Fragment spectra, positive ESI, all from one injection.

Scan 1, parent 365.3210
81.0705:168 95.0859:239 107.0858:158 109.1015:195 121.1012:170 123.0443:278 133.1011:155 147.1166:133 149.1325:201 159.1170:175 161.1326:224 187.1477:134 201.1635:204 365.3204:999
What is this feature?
Ion formula probably C27H41+. Another ion of the same compound would help confirm this. It comes off at 427 s.
Fragment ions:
- 365.3204 C27H41+ precursor
- 201.1635 C15H21+
- 187.1477 C14H19+
- 161.1326 C12H17+
- 159.1170 C12H15+
- 149.1325 C11H17+
- 147.1166 C11H15+
- 133.1011 C10H13+
- 121.1012 C9H13+
- 109.1015 C8H13+
- 107.0858 C8H11+
- 95.0859 C7H11+
- 81.0705 C6H9+

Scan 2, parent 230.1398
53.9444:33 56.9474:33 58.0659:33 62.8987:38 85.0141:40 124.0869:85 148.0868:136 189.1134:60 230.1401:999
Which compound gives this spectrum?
Ion formula probably C12H16N5+. A better scan would help confirm this. It comes off at 433 s.
Fragment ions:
- 230.1401 C12H16N5+ precursor
- 189.1134 C10H13N4+ (loss of C2H3N)
- 148.0868 C8H10N3+ (loss of C4H6N2)
- 124.0869 C6H10N3+
- 58.0659 C3H8N+

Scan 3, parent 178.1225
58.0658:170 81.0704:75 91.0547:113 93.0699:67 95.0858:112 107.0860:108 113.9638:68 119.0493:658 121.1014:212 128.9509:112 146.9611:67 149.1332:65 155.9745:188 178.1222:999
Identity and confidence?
Ion C11H16NO+, likely [M]+ of C11H16NO; structure open. It comes off at 433 s.
Ranked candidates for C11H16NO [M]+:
- (2-formylphenyl)methyl-trimethylazanium, C[N+](C)(C)Cc1ccccc1C=O (0.35)
- trimethyl(phenacyl)azanium, C[N+](C)(C)CC(=O)c1ccccc1 (0.14)
- (3-formylphenyl)methyl-trimethylazanium, C[N+](C)(C)Cc1cccc(C=O)c1 (0.12)
- (4-formylphenyl)methyl-trimethylazanium, C[N+](C)(C)Cc1ccc(C=O)cc1 (0.10)
- other (0.29)
Fragment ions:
- 178.1222 C11H16NO+ precursor
- 121.1014 C9H13+ (loss of C2H3NO)
- 119.0493 C8H7O+ (loss of C3H9N)
- 107.0860 C8H11+ (loss of C3H5NO)
- 95.0858 C7H11+ (loss of C4H5NO)
- 93.0699 C7H9+ (loss of C4H7NO)
- 91.0547 C7H7+ (loss of C4H9NO)
- 81.0704 C6H9+ (loss of C5H7NO)
- 58.0658 C3H8N+

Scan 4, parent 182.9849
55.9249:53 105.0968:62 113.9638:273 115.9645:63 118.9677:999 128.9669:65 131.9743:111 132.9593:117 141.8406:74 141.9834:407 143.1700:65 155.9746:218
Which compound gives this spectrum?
Reads as inorganic or metal-containing ion. It comes off at 434 s.

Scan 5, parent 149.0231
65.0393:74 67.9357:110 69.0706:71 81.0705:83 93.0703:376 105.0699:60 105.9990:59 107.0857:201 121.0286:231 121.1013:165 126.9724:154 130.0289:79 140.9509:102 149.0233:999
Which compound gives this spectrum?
Ion formula probably C8H5O3+. It comes off at 434 s.

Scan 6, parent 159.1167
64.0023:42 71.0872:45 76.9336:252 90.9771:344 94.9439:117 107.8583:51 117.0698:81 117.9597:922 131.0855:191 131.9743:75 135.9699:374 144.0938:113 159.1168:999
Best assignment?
Composition C12H15+; not identified further. A better scan would help confirm this. Some main peaks are unassigned, so the spectrum may be mixed. It comes off at 438 s.

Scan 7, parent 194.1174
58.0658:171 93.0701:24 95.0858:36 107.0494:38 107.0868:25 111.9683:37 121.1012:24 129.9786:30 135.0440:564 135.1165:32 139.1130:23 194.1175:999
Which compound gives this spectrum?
Tentatively (4-carboxyphenyl)methyl-trimethylazanium, C[N+](C)(C)Cc1ccc(C(=O)O)cc1 (C11H16NO2, [M]+). It comes off at 440 s.
Ranked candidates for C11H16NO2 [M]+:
- (4-carboxyphenyl)methyl-trimethylazanium, C[N+](C)(C)Cc1ccc(C(=O)O)cc1 (0.56)
- (3-carboxyphenyl)methyl-trimethylazanium, C[N+](C)(C)Cc1cccc(C(=O)O)c1 (0.06)
- other (0.38)
Fragment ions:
- 194.1175 C11H16NO2+ precursor
- 135.1165 C10H15+ (loss of CHNO2)
- 135.0440 C8H7O2+ (loss of C3H9N)
- 121.1012 C9H13+ (loss of C2H3NO2)
- 107.0494 C7H7O+ (loss of C4H9NO)
- 95.0858 C7H11+ (loss of C4H5NO2)
- 93.0701 C7H9+
- 58.0658 C3H8N+

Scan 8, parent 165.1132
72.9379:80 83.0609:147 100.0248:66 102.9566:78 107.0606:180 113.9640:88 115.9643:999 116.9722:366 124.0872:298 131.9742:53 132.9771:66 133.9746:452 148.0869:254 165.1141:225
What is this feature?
Ion formula probably C8H13N4+. Some main peaks are unassigned, so the spectrum may be mixed. It comes off at 440 s.

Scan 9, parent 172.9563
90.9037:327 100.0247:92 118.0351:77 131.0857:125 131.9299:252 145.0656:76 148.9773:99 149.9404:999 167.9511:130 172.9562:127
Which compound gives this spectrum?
Reads as inorganic or metal-containing ion. It comes off at 444 s.

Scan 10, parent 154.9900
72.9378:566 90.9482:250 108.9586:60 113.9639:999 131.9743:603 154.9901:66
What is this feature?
Reads as inorganic or metal-containing ion. It comes off at 446 s.

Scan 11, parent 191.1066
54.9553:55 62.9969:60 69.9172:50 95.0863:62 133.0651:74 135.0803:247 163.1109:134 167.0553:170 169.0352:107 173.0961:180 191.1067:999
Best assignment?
Composition C12H15O2+; not identified further. It comes off at 451 s.

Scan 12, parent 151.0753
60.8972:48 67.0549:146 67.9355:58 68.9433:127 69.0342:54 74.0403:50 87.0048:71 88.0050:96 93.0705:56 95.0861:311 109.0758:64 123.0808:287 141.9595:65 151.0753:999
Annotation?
Ion C9H11O2+, likely [M+H]+ of C9H10O2; structure open. It comes off at 456 s.
Ranked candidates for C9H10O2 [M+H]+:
- 5-oxatricyclo[5.2.1.03,8]dec-1(9)-en-4-one, O=C1OCC2CC3=CC2C1C3 (0.13)
- 2-Ethyl-4-(2-furanyl)-2-propenal, CCC(C=O)=Cc1ccco1 (0.09)
- 3-(5-methylfuran-3-yl)but-2-enal, CC(=CC=O)c1coc(C)c1 (0.06)
- other (0.72)
Fragment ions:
- 151.0753 C9H11O2+ precursor
- 123.0808 C8H11O+ (loss of CO)
- 95.0861 C7H11+ (loss of C2O2)
- 93.0705 C7H9+ (loss of C2H2O2)
- 69.0342 C4H5O+ (loss of C5H6O)
- 67.0549 C5H7+ (loss of C4H4O2)

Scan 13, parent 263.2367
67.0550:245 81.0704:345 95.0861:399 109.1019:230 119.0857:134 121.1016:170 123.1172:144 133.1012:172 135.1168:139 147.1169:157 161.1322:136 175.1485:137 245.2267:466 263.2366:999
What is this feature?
Composition C18H31O+; not identified further. It comes off at 457 s.
Fragment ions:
- 263.2366 C18H31O+ precursor
- 245.2267 C18H29+ (loss of H2O)
- 175.1485 C13H19+ (loss of C5H12O)
- 161.1322 C12H17+
- 147.1169 C11H15+
- 135.1168 C10H15+
- 133.1012 C10H13+
- 123.1172 C9H15+
- 121.1016 C9H13+
- 119.0857 C9H11+
- 109.1019 C8H13+
- 95.0861 C7H11+
- 81.0704 C6H9+
- 67.0550 C5H7+

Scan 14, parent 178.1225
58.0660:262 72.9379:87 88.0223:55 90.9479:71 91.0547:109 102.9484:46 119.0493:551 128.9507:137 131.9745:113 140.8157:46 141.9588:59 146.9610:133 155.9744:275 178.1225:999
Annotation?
Composition C11H16NO+; not identified further. It comes off at 464 s.

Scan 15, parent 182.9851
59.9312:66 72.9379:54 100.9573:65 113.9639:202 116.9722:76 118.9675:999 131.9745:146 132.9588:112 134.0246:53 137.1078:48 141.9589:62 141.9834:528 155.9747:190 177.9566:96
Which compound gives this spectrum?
Reads as inorganic or metal-containing ion. It comes off at 464 s.

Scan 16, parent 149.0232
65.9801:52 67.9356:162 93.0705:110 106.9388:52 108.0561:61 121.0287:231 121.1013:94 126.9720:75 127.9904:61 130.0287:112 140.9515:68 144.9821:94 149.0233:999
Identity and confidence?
Ion formula probably C8H5O3+. It comes off at 465 s.

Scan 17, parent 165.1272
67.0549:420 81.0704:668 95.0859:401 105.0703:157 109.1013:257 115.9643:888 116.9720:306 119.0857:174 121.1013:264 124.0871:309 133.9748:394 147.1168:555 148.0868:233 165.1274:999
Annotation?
Composition C11H17O+; not identified further. It comes off at 471 s.
Fragment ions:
- 165.1274 C11H17O+ precursor
- 147.1168 C11H15+ (loss of H2O)
- 121.1013 C9H13+ (loss of C2H4O)
- 119.0857 C9H11+ (loss of C2H6O)
- 109.1013 C8H13+ (loss of C3H4O)
- 105.0703 C8H9+ (loss of C3H8O)
- 95.0859 C7H11+ (loss of C4H6O)
- 81.0704 C6H9+ (loss of C5H8O)
- 67.0549 C5H7+ (loss of C6H10O)

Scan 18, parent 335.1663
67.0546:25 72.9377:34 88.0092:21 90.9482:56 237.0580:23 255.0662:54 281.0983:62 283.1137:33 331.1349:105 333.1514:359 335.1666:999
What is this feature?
Likely iron adduct ion: FeC18H31O2+. A better scan would help confirm this. It comes off at 473 s.

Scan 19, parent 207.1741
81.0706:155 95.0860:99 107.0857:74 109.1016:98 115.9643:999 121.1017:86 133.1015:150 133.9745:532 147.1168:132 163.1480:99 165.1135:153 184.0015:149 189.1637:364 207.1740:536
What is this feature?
Ion C14H23O+, likely [M+H]+ of C14H22O; structure open. Some main peaks are unassigned, so the spectrum may be mixed. It comes off at 473 s.

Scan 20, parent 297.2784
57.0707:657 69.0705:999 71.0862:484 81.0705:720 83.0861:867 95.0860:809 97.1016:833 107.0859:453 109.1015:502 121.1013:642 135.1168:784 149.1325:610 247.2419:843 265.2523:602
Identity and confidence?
Tentatively the lipid FA 18:1 methyl ester (C19H36O2, [M+H]+). It comes off at 477 s.
Fragment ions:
- 265.2523 C18H33O+ (loss of CH4O)
- 247.2419 C18H31+ (loss of CH6O2)
- 149.1325 C11H17+
- 135.1168 C10H15+
- 121.1013 C9H13+
- 109.1015 C8H13+
- 107.0859 C8H11+
- 97.1016 C7H13+
- 95.0860 C7H11+
- 83.0861 C6H11+
- 81.0705 C6H9+
- 71.0862 C5H11+
- 69.0705 C5H9+
- 57.0707 C4H9+

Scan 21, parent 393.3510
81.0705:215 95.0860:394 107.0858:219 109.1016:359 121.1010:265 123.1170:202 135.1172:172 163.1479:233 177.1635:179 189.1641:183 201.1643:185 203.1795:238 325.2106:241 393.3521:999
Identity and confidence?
Low-mass fragments fit 163.1479 C12H19+, 135.1172 C10H15+, 123.1170 C9H15+, 121.1010 C9H13+, 109.1016 C8H13+, 107.0858 C8H11+, 95.0860 C7H11+, 81.0705 C6H9+. It comes off at 477 s.

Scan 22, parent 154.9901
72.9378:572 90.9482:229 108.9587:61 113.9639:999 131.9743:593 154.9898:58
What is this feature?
Reads as inorganic or metal-containing ion. It comes off at 477 s.

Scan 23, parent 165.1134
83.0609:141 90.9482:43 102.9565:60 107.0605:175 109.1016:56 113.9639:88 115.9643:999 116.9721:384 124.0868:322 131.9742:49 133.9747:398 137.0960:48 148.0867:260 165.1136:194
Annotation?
Ion formula probably C8H13N4+. Some main peaks are unassigned, so the spectrum may be mixed. It comes off at 479 s.

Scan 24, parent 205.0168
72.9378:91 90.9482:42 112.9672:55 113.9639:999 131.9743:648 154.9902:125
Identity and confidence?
Reads as inorganic or metal-containing ion. It comes off at 483 s.

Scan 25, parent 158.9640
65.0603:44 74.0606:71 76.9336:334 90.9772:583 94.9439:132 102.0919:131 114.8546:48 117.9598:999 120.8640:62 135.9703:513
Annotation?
Reads as inorganic or metal-containing ion. It comes off at 485 s.

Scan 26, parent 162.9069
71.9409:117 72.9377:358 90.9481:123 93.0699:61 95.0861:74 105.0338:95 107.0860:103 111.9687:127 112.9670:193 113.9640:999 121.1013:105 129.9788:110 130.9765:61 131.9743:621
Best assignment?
Reads as inorganic or metal-containing ion. It comes off at 488 s.

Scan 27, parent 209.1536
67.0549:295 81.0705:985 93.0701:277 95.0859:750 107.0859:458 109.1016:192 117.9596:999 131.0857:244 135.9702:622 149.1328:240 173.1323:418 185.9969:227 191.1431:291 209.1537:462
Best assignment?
Composition C13H21O2+; not identified further. It comes off at 489 s.
Fragment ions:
- 209.1537 C13H21O2+ precursor
- 191.1431 C13H19O+ (loss of H2O)
- 173.1323 C13H17+ (loss of 2 H2O)
- 149.1328 C11H17+ (loss of C2H4O2)
- 131.0857 C10H11+ (loss of C3H10O2)
- 109.1016 C8H13+
- 107.0859 C8H11+
- 95.0859 C7H11+
- 93.0701 C7H9+
- 81.0705 C6H9+
- 67.0549 C5H7+

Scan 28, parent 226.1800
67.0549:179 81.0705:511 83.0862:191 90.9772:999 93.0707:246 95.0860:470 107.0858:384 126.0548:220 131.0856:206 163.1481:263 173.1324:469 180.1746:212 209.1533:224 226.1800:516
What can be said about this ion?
Composition C13H24NO2+; not identified further. It comes off at 489 s.
Fragment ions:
- 226.1800 C13H24NO2+ precursor
- 209.1533 C13H21O2+ (loss of NH3)
- 180.1746 C12H22N+ (loss of CH2O2)
- 173.1324 C13H17+ (loss of 2 H2O + NH3)
- 163.1481 C12H19+ (loss of CH5NO2)
- 131.0856 C10H11+ (loss of C3H13NO2)
- 126.0548 C6H8NO2+
- 107.0858 C8H11+
- 95.0860 C7H11+
- 93.0707 C7H9+
- 83.0862 C6H11+
- 81.0705 C6H9+
- 67.0549 C5H7+

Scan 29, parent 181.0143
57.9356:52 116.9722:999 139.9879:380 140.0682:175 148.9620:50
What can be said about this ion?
Reads as inorganic or metal-containing ion. It comes off at 492 s.

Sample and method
Source: Rattus norvegicus
Mass spectrometer: Q Exactive
Method: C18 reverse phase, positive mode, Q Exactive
Time: time point 1
Treatment: prebiotic diet (GOS and polydextrose)
Strain: Sprague Dawley
Latitude and longitude as deposited: 42.06 N, 87.67 W
Extract: methanol-water methanol-water (1:1)
Material: feces
Dataset: ONR Primary - Stool and Plasma
